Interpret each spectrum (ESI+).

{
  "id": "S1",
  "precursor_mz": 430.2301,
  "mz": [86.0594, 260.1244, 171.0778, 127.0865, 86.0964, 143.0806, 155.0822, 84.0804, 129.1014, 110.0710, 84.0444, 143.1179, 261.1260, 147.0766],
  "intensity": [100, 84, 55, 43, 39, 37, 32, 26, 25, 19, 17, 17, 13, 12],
  "ion": ["C4H8NO+", "C10H18N3O5+", "C10H9N3+•", "C6H11N2O+", "C5H12N+", "C6H11N2O2+", "", "C5H10N+", "C6H13N2O+", "C5H8N3+", "C4H6NO+", "C7H15N2O+", "", "C5H11N2O3+"]
}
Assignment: Best ion formula, uncertain: C18H32N5O7+. RT 2.3 min.

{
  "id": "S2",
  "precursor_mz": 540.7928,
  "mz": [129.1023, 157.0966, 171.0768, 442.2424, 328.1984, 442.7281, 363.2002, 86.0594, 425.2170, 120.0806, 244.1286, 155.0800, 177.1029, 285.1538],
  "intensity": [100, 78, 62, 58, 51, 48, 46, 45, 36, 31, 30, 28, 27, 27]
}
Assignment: Small ions: 129.1023 C6H13N2O+, 120.0806 C8H10N+, 86.0594 C4H8NO+. RT 2.3 min.

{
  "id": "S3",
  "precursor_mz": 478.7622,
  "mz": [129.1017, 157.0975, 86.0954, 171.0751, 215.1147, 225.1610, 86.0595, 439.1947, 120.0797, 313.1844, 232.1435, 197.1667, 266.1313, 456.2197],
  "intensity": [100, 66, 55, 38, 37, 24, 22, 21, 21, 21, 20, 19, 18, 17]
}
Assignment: Small ions: 171.0751 C7H11N2O3+, 120.0797 C8H10N+, 86.0954 C5H12N+, 86.0595 C4H8NO+. RT 2.4 min.

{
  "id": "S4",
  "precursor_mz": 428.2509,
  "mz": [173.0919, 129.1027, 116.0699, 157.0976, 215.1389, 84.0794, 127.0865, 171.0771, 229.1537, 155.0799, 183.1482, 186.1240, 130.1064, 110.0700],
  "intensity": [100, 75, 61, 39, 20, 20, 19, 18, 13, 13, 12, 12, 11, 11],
  "ion": ["C7H13N2O3+", "C6H13N2O+", "C5H10NO2+", "C7H13N2O2+", "C10H19N2O3+", "", "C6H11N2O+", "", "C11H21N2O3+", "C5H9N5O+•", "C10H19N2O+", "C8H16N3O2+", "", "C5H8N3+"]
}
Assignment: Ion C19H34N5O6+, likely [M+H]+ of C19H33N5O6; structure open. This scan alone may not settle the call. RT 2.4 min.
Ranked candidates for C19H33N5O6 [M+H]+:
  9% CCC(C)C(NC(=O)C(C)N)C(=O)N1CCCC1C(=O)NC(CCC(N)=O)C(=O)O (in silico)
  6% CC(C)CC(NC(=O)C(C)N)C(=O)N1CCCC1C(=O)NC(CCC(N)=O)C(=O)O (in silico)
  85% other

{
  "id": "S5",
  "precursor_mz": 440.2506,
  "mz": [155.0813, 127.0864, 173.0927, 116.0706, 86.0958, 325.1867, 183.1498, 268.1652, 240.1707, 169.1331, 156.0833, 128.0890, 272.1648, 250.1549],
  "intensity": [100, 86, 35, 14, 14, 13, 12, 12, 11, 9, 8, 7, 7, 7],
  "ion": ["C7H11N2O2+", "C6H11N2O+", "", "C5H10NO2+", "C5H12N+", "C15H25N4O4+", "C10H19N2O+", "C13H22N3O3+", "C12H22N3O2+", "C9H17N2O+", "", "", "C17H22NO2+", "C13H20N3O2+"]
}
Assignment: Tentatively CC(C)CC(NC(=O)C1CCCN1C(=O)CN)C(=O)NCC(=O)N1CCCC1C(=O)O or a related isomer (C20H33N5O6, [M+H]+). Class: Polypeptides. RT 2.4 min.
Ranked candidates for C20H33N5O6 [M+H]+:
  39% CC(C)CC(NC(=O)C1CCCN1C(=O)CN)C(=O)NCC(=O)N1CCCC1C(=O)O
  15% CCC(C)C(NC(=O)C1CCCN1C(=O)CN)C(=O)NCC(=O)N1CCCC1C(=O)O
  46% other

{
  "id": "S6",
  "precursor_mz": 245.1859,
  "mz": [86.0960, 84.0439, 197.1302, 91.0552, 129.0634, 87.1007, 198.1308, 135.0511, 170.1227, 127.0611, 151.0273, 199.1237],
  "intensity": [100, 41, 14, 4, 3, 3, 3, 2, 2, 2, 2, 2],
  "ion": ["C5H12N+", "C4H6NO+", "", "", "", "", "", "", "", "", "", ""]
}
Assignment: Tentatively Leucylleucine, CC(C)CC(N)C(=O)NC(CC(C)C)C(=O)O or a related isomer (C12H24N2O3, [M+H]+). This scan alone may not settle the call. RT 2.4 min.
Ranked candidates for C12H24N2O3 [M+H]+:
  24% Leucylleucine, CC(C)CC(N)C(=O)NC(CC(C)C)C(=O)O
  7% H-Leu-Ile-OH, CCC(C)C(NC(=O)C(N)CC(C)C)C(=O)O
  6% 2-[[(2S)-2-amino-4-methylpentanoyl]amino]hexanoic acid, CCCCC(NC(=O)C(N)CC(C)C)C(=O)O
  63% other

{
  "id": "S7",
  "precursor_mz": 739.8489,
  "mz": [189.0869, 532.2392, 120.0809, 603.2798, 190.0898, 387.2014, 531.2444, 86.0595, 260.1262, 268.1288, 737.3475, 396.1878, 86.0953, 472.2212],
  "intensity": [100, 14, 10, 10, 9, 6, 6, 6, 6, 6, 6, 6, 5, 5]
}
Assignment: Small ions: 120.0809 C8H10N+, 86.0953 C5H12N+, 86.0595 C4H8NO+. RT 2.4 min.

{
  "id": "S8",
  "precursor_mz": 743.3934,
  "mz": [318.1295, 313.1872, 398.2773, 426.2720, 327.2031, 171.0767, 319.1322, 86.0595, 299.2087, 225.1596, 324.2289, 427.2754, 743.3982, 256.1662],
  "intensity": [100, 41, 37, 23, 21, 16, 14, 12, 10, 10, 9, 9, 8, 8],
  "ion": ["", "", "", "", "", "C7H11N2O3+", "", "C4H8NO+", "", "C12H21N2O2+", "", "", "C32H55N8O12+ (precursor)", ""]
}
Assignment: Best ion formula, uncertain: C32H55N8O12+. RT 2.5 min.

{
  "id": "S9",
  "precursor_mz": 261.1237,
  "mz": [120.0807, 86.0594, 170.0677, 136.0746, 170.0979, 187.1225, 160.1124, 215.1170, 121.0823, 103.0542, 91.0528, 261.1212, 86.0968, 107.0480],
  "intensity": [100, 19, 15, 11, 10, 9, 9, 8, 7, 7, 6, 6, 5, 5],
  "ion": ["C8H10N+", "C4H8NO+", "C7H10N2O3+•", "C8H10NO+", "", "C12H15N2+", "C11H14N+", "C13H15N2O+", "", "C8H7+", "", "C14H17N2O3+ (precursor)", "C5H12N+", "C7H7O+"]
}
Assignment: Ion C14H17N2O3+, likely [M+H]+ of C14H16N2O3; structure open. This scan alone may not settle the call. RT 2.5 min.

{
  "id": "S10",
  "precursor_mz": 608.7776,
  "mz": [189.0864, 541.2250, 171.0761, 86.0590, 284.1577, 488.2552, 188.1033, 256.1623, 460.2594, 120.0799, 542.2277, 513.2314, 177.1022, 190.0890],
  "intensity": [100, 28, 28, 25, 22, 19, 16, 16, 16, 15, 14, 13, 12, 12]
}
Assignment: Small ions: 120.0799 C8H10N+, 86.0590 C4H8NO+. RT 2.5 min.

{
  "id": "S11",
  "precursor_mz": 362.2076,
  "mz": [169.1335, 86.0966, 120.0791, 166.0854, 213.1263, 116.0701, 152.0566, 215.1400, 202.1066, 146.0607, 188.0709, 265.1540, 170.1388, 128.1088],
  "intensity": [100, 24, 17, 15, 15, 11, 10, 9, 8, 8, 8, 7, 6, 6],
  "ion": ["C9H17N2O+", "C5H12N+", "", "C9H12NO2+", "C15H17O+", "C5H10NO2+", "C7H8N2O2+•", "", "C9H16NO4+", "C9H8NO+", "C11H10NO2+", "C14H21N2O3+", "", ""]
}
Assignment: Ion C19H28N3O4+, likely [M+H]+ of C19H27N3O4; structure open. RT 2.6 min.

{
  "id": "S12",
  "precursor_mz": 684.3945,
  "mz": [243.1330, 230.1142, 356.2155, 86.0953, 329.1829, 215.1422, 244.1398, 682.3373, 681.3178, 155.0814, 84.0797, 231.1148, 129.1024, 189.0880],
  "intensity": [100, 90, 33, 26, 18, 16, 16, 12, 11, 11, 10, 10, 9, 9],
  "ion": ["C11H19N2O4+", "", "", "C5H12N+", "", "C15H19O+", "C9H18N5O3+", "", "", "C7H11N2O2+", "C5H10N+", "", "C6H13N2O+", "C8H9N6+"]
}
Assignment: Ion C31H54N7O10+, likely [M+H]+ of C31H53N7O10; structure open. This scan alone may not settle the call. RT 2.6 min.

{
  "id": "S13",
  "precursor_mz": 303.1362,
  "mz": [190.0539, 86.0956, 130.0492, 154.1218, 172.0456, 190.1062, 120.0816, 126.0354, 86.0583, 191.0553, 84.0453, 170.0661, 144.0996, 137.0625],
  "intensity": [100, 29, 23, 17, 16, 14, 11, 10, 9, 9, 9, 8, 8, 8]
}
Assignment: Best ion formula, uncertain: C13H23N2O4S+. This scan alone may not settle the call. RT 2.6 min.

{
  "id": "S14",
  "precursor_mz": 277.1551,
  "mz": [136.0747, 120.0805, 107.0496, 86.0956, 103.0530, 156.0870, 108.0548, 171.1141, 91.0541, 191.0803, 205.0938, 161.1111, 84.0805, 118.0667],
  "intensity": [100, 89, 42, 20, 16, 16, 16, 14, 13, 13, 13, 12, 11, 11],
  "ion": ["C8H10NO+", "C8H10N+", "C7H7O+", "C5H12N+", "C8H7+", "", "", "", "C7H7+", "C10H11N2O2+", "", "", "C5H10N+", ""]
}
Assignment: Ion C15H21N2O3+, likely [M+H]+ of C15H20N2O3; structure open. RT 2.6 min.
Ranked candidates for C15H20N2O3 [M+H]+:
  14% Cyclo(Tyr-Leu), CC(C)CC1NC(=O)C(Cc2ccc(O)cc2)NC1=O
  14% CCC(C)C1NC(=O)C(Cc2ccc(O)cc2)NC1=O
  72% other

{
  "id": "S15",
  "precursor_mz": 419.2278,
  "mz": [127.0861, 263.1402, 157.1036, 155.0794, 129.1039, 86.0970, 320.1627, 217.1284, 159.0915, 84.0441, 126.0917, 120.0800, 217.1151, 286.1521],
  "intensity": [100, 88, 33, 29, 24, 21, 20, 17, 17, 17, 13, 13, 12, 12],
  "ion": ["C6H11N2O+", "", "", "", "", "C5H12N+", "", "C8H17N4O3+", "C10H11N2+", "C4H6NO+", "C7H12NO+", "C8H10N+", "", "C13H22N2O5+•"]
}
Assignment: Ion C21H31N4O5+, likely [M+H]+ of C21H30N4O5; structure open. This scan alone may not settle the call. RT 2.6 min.

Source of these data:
Species: Lactobacillus gasseri
MS platform: maXis
Study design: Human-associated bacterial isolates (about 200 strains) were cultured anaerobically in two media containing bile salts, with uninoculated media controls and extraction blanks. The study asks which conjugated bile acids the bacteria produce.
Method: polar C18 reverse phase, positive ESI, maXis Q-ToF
Material: bacterial culture
Extract: methanol
Medium: fecal culture medium with bile salts
Strain: Lactobacillus gasseri EX336960VC06
Time: 72 h anaerobic incubation
Title: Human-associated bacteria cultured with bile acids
